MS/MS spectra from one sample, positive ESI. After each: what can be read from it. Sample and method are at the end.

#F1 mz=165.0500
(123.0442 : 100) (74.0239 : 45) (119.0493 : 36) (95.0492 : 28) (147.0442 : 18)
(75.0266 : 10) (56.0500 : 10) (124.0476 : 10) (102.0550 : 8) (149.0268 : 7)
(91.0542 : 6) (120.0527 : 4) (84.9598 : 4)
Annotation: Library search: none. No confident formula. Fragments with one fitting formula: 102.0550 C4H8NO2+, 91.0542 C7H7+, 74.0239 C2H4NO2+. Eluted at 25 s.

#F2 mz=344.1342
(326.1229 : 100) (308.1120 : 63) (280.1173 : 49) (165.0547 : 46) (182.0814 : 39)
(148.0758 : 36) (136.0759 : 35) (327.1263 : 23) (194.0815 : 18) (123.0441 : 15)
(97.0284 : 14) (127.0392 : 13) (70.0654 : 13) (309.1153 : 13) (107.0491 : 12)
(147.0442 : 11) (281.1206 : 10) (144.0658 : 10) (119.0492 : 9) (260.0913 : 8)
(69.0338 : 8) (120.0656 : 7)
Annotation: [M+H]+ of C15H21NO8; probably N-Fructosyl tyrosine, O=C(O)C(Cc1ccc(O)cc1)NCC1(O)OC(CO)C(O)C1O or a near isomer. Likely class: Carboxylic acids and derivatives. Eluted at 25 s.
Assigned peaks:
69.0338 C4H5O+
70.0654 C4H8N+
97.0284 C5H5O2+
107.0491 C7H7O+
119.0492 C8H7O+
120.0656 C4H10NO3+
123.0441 C7H7O2+
127.0392 C6H7O3+
136.0759 C8H10NO+
144.0658 C6H10NO3+
147.0442 C9H7O2+ (loss of C6H15NO6)
148.0758 C9H10NO+ (loss of C6H12O7)
165.0547 C9H9O3+ (loss of C6H13NO5)
182.0814 C9H12NO3+ (loss of C6H10O5)
194.0815 C10H12NO3+ (loss of C5H10O5)
260.0913 C14H14NO4+ (loss of CH8O4)
280.1173 C14H18NO5+ (loss of CH2O2 + H2O)
308.1120 C15H18NO6+ (loss of 2 H2O)
326.1229 C15H20NO7+ (loss of H2O)
Candidates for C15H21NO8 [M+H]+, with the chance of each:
N-Fructosyl tyrosine, O=C(O)C(Cc1ccc(O)cc1)NCC1(O)OC(CO)C(O)C1O, p=0.27
N-(1-deoxy-fructopyranos-1-yl)-tyrosine betaine, O=C(O)C(Cc1ccc(O)cc1)NCC1(O)OCC(O)C(O)C1O, p=0.15
O=C(O)C(Cc1ccc(O)cc1)NCC(=O)C(O)C(O)C(O)CO, p=0.03
not listed, p=0.55

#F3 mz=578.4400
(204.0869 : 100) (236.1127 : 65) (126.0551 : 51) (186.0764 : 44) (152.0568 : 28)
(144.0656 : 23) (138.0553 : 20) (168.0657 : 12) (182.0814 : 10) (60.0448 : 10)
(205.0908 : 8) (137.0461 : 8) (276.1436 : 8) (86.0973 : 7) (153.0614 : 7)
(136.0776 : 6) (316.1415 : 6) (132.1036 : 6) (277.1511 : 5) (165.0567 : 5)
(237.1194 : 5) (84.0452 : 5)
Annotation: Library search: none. Ranked ion formulas (unconfirmed): C34H60NO6+ (85% of fragment height). Assuming C34H60NO6+: assigned ions: 276.1436 C12H22NO6+, 236.1127 C9H18NO6+, 204.0869 C8H14NO5+, 186.0764 C8H12NO4+, 182.0814 C9H12NO3+, 168.0657 C8H10NO3+, 152.0568 C4H10NO5+. Eluted at 26 s.

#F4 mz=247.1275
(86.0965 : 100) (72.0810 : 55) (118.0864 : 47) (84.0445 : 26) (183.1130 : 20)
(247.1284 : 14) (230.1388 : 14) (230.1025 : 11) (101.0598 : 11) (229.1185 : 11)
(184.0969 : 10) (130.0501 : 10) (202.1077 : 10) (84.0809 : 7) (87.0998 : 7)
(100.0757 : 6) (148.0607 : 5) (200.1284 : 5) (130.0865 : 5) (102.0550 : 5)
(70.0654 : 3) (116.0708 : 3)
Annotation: Ion C10H19N2O5+, likely [M+H]+ of C10H18N2O5; structure open. Likely class: Carboxylic acids and derivatives. Eluted at 28 s.
Assigned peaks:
72.0810 C4H10N+ (loss of C6H9NO5)
84.0445 C4H6NO+ (loss of C6H13NO4)
84.0809 C5H10N+ (loss of C5H9NO5)
86.0965 C5H12N+ (loss of C5H7NO5)
100.0757 C5H10NO+ (loss of C5H9NO4)
101.0598 C5H9O2+ (loss of C5H10N2O3)
102.0550 C4H8NO2+ (loss of C6H11NO3)
118.0864 C5H12NO2+ (loss of C5H7NO3)
130.0501 C5H8NO3+ (loss of C5H11NO2)
130.0865 C6H12NO2+ (loss of C4H7NO3)
148.0607 C5H10NO4+ (loss of C5H9NO)
183.1130 C9H15N2O2+ (loss of CH2O2 + H2O)
184.0969 C9H14NO3+ (loss of CH5NO2)
202.1077 C9H16NO4+ (loss of CH3NO)
229.1185 C10H17N2O4+ (loss of H2O)
230.1025 C10H16NO5+ (loss of NH3)
247.1284 C10H19N2O5+ precursor
Candidates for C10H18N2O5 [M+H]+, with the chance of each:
Ile-Asp, CCC(C)C(N)C(=O)NC(CC(=O)O)C(=O)O, p=0.13
Leu-Asp, CC(C)CC(N)C(=O)NC(CC(=O)O)C(=O)O, p=0.11
Asp-Ile, CCC(C)C(NC(=O)C(N)CC(=O)O)C(=O)O, p=0.07
not listed, p=0.69

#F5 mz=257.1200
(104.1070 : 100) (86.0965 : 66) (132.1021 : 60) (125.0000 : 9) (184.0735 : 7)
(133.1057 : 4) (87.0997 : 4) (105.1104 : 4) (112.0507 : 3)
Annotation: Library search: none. No confident formula. Fragments with one fitting formula: 104.1070 C5H14NO+. Eluted at 28 s.

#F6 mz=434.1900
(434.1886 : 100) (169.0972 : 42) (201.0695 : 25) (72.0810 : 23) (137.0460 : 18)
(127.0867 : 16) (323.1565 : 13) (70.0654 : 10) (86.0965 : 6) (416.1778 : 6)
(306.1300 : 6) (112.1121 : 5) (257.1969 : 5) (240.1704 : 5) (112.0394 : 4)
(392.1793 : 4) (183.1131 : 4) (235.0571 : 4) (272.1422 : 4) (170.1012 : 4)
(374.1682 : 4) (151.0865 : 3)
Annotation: Ion C17H32N5O4S2+, likely [M+H]+ of C17H31N5O4S2; structure open. Likely class: Carboxylic acids and derivatives. Eluted at 31 s.
Assigned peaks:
70.0654 C4H8N+
72.0810 C4H10N+
86.0965 C5H12N+
112.0394 C5H6NO2+
112.1121 C7H14N+
127.0867 C6H11N2O+
151.0865 C8H11N2O+
169.0972 C8H13N2O2+
183.1131 C9H15N2O2+
240.1704 C12H22N3O2+ (loss of C5H10N2O2S2)
257.1969 C12H25N4O2+ (loss of C5H7NO2S2)
272.1422 C12H22N3O2S+ (loss of C5H10N2O2S)
306.1300 C12H24N3O2S2+ (loss of C5H8N2O2)
374.1682 C15H28N5O2S2+ (loss of C2H4O2)
392.1793 C15H30N5O3S2+ (loss of C2H2O)
416.1778 C17H30N5O3S2+ (loss of H2O)
434.1886 C17H32N5O4S2+ precursor

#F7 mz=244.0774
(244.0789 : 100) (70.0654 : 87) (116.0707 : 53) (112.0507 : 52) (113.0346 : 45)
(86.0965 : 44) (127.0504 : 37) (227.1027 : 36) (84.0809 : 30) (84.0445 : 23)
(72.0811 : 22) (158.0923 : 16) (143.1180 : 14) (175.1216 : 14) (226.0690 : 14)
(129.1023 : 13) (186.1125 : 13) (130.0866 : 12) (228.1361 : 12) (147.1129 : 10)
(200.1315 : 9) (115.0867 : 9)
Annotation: Tentative composition C8H15NNaO6+. This scan alone may not settle the call. Eluted at 32 s.
Assigned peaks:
70.0654 C4H8N+ (loss of C4H7NaO6)
72.0811 C4H10N+ (loss of C4H5NaO6)
84.0445 C4H6NO+ (loss of C4H9NaO5)
84.0809 C5H10N+ (loss of C3H5NaO6)
86.0965 C5H12N+ (loss of C3H3NaO6)
116.0707 C5H10NO2+ (loss of C3H5NaO4)
130.0866 C6H12NO2+ (loss of C2H3NaO4)
226.0690 C8H13NNaO5+ (loss of H2O)
244.0789 C8H15NNaO6+ precursor
Candidates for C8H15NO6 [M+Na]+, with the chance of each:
N-acetylglucosamine, CC(=O)NC1C(O)OC(CO)C(O)C1O, p=0.11
N-Acetyl-D-Mannosamine, CC(=O)NC(C=O)C(O)C(O)C(O)CO, p=0.03
not listed, p=0.86

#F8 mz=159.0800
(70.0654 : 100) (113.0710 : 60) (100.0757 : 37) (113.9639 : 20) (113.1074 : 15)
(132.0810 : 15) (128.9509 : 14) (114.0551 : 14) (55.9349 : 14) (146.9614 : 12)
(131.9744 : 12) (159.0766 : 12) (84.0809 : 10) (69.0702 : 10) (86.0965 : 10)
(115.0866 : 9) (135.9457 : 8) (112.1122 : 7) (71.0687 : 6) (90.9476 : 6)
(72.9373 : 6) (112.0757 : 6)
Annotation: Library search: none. No confident formula. Fragments with one fitting formula: 112.1122 C7H14N+, 86.0965 C5H12N+, 84.0809 C5H10N+, 69.0702 C5H9+. Eluted at 32 s.

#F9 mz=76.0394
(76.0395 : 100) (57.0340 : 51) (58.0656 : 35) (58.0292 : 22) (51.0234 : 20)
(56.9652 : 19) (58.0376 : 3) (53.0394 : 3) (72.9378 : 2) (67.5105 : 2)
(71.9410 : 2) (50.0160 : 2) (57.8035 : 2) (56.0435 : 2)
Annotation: Composition C2H6NO2+; not identified further. Eluted at 33 s.

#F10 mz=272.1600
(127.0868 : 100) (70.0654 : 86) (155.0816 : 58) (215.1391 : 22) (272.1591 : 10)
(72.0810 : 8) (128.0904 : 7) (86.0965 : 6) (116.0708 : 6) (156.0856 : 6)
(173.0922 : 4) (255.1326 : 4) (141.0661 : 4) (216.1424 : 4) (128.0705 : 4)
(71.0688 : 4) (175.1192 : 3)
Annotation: [M+H]+ of C12H21N3O4; a weak lead is Gly-Pro-Val, CC(C)C(NC(=O)C1CCCN1C(=O)CN)C(=O)O or something close to it. Likely class: Polypeptides. Eluted at 33 s.
Assigned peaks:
70.0654 C4H8N+
72.0810 C4H10N+
86.0965 C5H12N+ (loss of C7H10N2O4)
116.0708 C5H10NO2+ (loss of C7H12N2O2)
127.0868 C6H11N2O+ (loss of C6H11NO3)
155.0816 C7H11N2O2+ (loss of C5H11NO2)
173.0922 C7H13N2O3+ (loss of C5H9NO)
215.1391 C10H19N2O3+ (loss of C2H3NO)
272.1591 C12H22N3O4+ precursor
Candidates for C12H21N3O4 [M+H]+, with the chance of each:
Gly-Pro-Val, CC(C)C(NC(=O)C1CCCN1C(=O)CN)C(=O)O, p=0.68
not listed, p=0.32

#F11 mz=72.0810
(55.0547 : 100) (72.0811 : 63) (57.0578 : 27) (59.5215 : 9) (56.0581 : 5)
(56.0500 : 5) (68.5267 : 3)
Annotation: Composition C4H10N+; not identified further. Possibly formed in the source. Eluted at 33 s.
Assigned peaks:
55.0547 C4H7+ (loss of NH3)
56.0500 C3H6N+ (loss of CH4)
72.0811 C4H10N+ precursor

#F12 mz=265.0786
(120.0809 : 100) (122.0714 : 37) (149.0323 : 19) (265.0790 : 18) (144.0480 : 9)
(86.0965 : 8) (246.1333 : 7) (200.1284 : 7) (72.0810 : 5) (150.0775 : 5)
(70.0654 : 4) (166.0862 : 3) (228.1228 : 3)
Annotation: Likely Thymidine, Cc1cn(C2CC(O)C(CO)O2)c(=O)[nH]c1=O (C10H14N2O5, [M+Na]+). Eluted at 33 s.
Assigned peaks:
70.0654 C4H8N+ (loss of C6H6NNaO5)
72.0810 C4H10N+ (loss of C6H4NNaO5)
86.0965 C5H12N+ (loss of C5H2NNaO5)
120.0809 C8H10N+ (loss of C2H4NNaO5)
149.0323 C5H6N2NaO2+ (loss of C5H8O3)
150.0775 C5H12NO4+ (loss of C5H2NNaO)
265.0790 C10H14N2NaO5+ precursor
Candidates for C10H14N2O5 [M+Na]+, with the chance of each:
Thymidine, Cc1cn(C2CC(O)C(CO)O2)c(=O)[nH]c1=O, p=0.70
Cc1cn(C2OCC(O)C2CO)c(=O)nc1O, p=0.07
not listed, p=0.23

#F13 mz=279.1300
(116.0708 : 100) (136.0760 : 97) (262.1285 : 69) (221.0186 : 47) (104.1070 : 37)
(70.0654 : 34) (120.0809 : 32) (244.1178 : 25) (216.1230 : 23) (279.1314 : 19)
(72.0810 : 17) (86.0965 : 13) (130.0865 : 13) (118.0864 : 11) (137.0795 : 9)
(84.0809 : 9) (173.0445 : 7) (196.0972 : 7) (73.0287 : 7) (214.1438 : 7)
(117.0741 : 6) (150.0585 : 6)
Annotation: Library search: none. Ranked ion formulas (unconfirmed): C9H19N4O6+ (90% of fragment height). Fragments with one fitting formula: 120.0809 C8H10N+, 118.0864 C5H12NO2+, 116.0708 C5H10NO2+, 104.1070 C5H14NO+, 86.0965 C5H12N+, 84.0809 C5H10N+, 73.0287 C3H5O2+, 72.0810 C4H10N+, 70.0654 C4H8N+. Eluted at 34 s.

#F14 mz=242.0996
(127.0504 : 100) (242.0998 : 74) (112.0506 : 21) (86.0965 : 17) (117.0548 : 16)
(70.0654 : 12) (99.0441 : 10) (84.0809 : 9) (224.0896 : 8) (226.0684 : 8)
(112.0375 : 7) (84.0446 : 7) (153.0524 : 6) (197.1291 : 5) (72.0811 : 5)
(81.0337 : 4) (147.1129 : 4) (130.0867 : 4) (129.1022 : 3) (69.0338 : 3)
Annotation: Composition C9H17NNaO5+; not identified further. Eluted at 34 s.

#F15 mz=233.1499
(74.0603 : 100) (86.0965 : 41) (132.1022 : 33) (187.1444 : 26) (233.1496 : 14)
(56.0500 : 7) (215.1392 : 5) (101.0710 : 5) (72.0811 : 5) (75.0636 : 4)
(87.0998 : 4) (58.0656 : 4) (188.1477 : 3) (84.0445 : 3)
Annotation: Ion C10H21N2O4+, likely [M+H]+ of C10H20N2O4; structure open. Likely class: Carboxylic acids and derivatives. Eluted at 37 s.
Assigned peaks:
56.0500 C3H6N+ (loss of C7H15NO4)
72.0811 C4H10N+ (loss of C6H11NO4)
74.0603 C3H8NO+ (loss of C7H13NO3)
86.0965 C5H12N+ (loss of C5H9NO4)
101.0710 C4H9N2O+ (loss of C6H12O3)
132.1022 C6H14NO2+ (loss of C4H7NO2)
187.1444 C9H19N2O2+ (loss of CH2O2)
215.1392 C10H19N2O3+ (loss of H2O)
233.1496 C10H21N2O4+ precursor
Candidates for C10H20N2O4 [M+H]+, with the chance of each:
Threonylleucine, CC(C)CC(NC(=O)C(N)C(C)O)C(=O)O, p=0.30
Thr-Ile, CCC(C)C(NC(=O)C(N)C(C)O)C(=O)O, p=0.10
not listed, p=0.60

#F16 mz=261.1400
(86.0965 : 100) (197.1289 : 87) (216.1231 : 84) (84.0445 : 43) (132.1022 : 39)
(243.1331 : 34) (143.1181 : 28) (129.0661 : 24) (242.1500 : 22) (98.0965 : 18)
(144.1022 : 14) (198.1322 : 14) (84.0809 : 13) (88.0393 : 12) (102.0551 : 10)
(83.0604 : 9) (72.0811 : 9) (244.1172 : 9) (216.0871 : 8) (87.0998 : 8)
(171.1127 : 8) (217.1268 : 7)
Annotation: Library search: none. No confident formula. Fragments with one fitting formula: 102.0551 C4H8NO2+, 98.0965 C6H12N+, 88.0393 C3H6NO2+, 86.0965 C5H12N+, 84.0809 C5H10N+, 84.0445 C4H6NO+, 83.0604 C4H7N2+, 72.0811 C4H10N+. Eluted at 38 s.

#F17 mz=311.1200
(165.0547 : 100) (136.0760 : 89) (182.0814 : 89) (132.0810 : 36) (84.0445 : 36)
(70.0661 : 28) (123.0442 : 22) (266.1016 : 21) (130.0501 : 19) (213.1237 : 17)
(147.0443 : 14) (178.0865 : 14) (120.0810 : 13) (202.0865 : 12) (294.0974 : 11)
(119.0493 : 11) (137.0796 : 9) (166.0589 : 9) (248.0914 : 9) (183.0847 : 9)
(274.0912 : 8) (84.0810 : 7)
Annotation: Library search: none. No confident formula. Fragments with one fitting formula: 132.0810 C9H10N+, 130.0501 C5H8NO3+, 120.0810 C8H10N+, 84.0810 C5H10N+, 84.0445 C4H6NO+, 70.0661 C4H8N+. Eluted at 41 s.

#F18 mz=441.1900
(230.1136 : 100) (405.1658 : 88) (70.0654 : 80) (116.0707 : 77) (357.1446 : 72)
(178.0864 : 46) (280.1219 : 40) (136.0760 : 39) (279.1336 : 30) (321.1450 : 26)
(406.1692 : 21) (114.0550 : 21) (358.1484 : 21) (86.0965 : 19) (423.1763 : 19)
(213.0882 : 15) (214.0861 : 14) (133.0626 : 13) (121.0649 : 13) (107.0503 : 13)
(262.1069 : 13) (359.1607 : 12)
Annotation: Tentative composition C20H29N2O9+. Eluted at 41 s.
Assigned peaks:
70.0654 C4H8N+
86.0965 C5H12N+
107.0503 C7H7O+
114.0550 C5H8NO2+
116.0707 C5H10NO2+
121.0649 C8H9O+
136.0760 C8H10NO+
178.0864 C10H12NO2+
213.0882 C9H13N2O4+
214.0861 C13H12NO2+
262.1069 C14H16NO4+ (loss of C6H13NO5)
279.1336 C14H19N2O4+ (loss of C6H10O5)
321.1450 C16H21N2O5+ (loss of C4H8O4)
357.1446 C19H21N2O5+ (loss of CH8O4)
359.1607 C19H23N2O5+ (loss of CH6O4)
405.1658 C20H25N2O7+ (loss of 2 H2O)
423.1763 C20H27N2O8+ (loss of H2O)
Candidates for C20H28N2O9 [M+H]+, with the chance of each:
O=C(CNC(Cc1ccc(O)cc1)C(=O)N1CCCC1C(=O)O)C(O)C(O)C(O)CO (in silico), p=0.08
NC(Cc1ccc(O)cc1)C(=O)N1CCCC1C(=O)OCC1OC(O)C(O)C(O)C1O, p=0.05
O=C(O)C1CCCN1C(=O)C(Cc1ccc(O)cc1)NCC1(O)OC(CO)C(O)C1O (in silico), p=0.03
not listed, p=0.84

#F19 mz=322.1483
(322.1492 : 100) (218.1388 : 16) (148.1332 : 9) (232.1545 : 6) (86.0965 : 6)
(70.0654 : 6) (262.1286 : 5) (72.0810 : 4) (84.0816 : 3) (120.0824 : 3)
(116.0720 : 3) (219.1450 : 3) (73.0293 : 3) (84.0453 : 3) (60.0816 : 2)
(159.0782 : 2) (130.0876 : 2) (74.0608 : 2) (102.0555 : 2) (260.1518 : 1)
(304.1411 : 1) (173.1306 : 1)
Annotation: Ion C13H24NO8+, likely [M]+ of C13H24NO8; structure open. Eluted at 43 s.
Assigned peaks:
60.0816 C3H10N+
70.0654 C4H8N+
72.0810 C4H10N+
73.0293 C3H5O2+
74.0608 C3H8NO+
84.0453 C4H6NO+
84.0816 C5H10N+
86.0965 C5H12N+
102.0555 C4H8NO2+
116.0720 C5H10NO2+
130.0876 C6H12NO2+ (loss of C7H12O6)
148.1332 C7H18NO2+ (loss of C6H6O6)
218.1388 C10H20NO4+ (loss of C3H4O4)
232.1545 C11H22NO4+ (loss of C2H2O4)
262.1286 C11H20NO6+ (loss of C2H4O2)
304.1411 C13H22NO7+ (loss of H2O)
322.1492 C13H24NO8+ precursor
Candidates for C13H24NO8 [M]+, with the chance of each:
C[N+](C)(C)CCOCCOC(=O)CC(O)(CC(=O)O)C(=O)O (in silico), p=0.15
not listed, p=0.85

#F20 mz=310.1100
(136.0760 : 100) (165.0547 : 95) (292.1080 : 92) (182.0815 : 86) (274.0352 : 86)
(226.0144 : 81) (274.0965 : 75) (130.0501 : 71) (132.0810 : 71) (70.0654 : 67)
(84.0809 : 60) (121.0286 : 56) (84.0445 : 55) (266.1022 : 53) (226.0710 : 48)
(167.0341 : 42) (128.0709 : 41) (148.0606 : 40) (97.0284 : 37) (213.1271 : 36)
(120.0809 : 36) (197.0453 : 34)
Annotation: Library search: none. No confident formula. Fragments with one fitting formula: 132.0810 C9H10N+, 130.0501 C5H8NO3+, 120.0809 C8H10N+, 84.0809 C5H10N+, 84.0445 C4H6NO+, 70.0654 C4H8N+. Eluted at 44 s.

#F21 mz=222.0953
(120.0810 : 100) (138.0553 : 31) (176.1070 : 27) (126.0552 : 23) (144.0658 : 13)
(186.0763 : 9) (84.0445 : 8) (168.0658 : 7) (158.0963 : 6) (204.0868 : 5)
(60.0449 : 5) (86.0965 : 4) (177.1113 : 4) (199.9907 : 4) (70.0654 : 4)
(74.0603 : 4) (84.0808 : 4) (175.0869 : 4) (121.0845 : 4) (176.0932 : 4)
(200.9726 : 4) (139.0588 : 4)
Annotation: Tentative composition C8H16NO6+. This scan alone may not settle the call. Eluted at 45 s.

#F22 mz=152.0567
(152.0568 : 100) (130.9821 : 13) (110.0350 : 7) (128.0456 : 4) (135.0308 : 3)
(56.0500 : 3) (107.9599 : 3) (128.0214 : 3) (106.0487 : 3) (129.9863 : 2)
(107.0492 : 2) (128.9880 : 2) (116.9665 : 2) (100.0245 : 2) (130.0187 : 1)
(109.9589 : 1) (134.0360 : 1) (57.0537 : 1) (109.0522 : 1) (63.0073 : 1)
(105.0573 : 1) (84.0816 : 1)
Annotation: Composition C5H6N5O+; not identified further. Eluted at 45 s.

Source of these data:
Source: Mus musculus
Acquired on: Q Exactive
Study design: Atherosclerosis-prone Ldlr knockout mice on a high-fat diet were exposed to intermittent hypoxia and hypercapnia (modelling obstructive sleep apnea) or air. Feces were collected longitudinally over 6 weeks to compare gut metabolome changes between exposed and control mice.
Health: obstructive sleep apnea model
Time: age 14.5 weeks
Material: feces
Method: RPLC positive mode Q Exactive
Genotype: Ldlr knockout
Medium: high-fat diet
Treatment: intermittent hypoxia and hypercapnia
Data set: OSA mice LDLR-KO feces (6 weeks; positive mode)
